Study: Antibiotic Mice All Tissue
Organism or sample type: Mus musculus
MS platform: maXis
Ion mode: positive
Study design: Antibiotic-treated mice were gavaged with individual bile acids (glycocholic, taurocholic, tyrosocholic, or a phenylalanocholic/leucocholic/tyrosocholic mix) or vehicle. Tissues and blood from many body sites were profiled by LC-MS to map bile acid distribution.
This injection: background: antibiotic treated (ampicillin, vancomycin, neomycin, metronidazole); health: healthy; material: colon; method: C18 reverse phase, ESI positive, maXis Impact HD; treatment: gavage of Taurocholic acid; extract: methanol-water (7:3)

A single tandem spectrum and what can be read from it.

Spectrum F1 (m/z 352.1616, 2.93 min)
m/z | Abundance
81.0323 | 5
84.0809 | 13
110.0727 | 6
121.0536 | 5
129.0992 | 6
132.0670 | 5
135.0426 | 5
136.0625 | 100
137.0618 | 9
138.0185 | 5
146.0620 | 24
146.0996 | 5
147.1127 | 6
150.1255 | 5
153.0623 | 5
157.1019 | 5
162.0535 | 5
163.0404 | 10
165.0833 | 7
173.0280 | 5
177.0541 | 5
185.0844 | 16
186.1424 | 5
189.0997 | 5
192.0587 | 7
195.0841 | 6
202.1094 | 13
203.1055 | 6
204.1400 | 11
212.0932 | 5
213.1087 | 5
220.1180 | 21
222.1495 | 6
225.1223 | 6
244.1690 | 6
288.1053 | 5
C15H22N5O5+; most likely C15H21N5O5 as [M+H]+. No structure assigned.
Candidates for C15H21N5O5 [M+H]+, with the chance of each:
- N-2-Hydroxycyclopentyladenosine, OCC1OC(n2cnc3c(NC4CCCC4O)ncnc32)C(O)C1O 12%
- not listed 88%
Annotated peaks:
- 225.1223 C11H17N2O3+
- 202.1094 C12H14N2O+•
- 177.0541 C10H9O3+
- 147.1127 C6H15N2O2+
- 138.0185 C6H4NO3+
- 136.0625 C7H8N2O+•
- 84.0809 C5H10N+
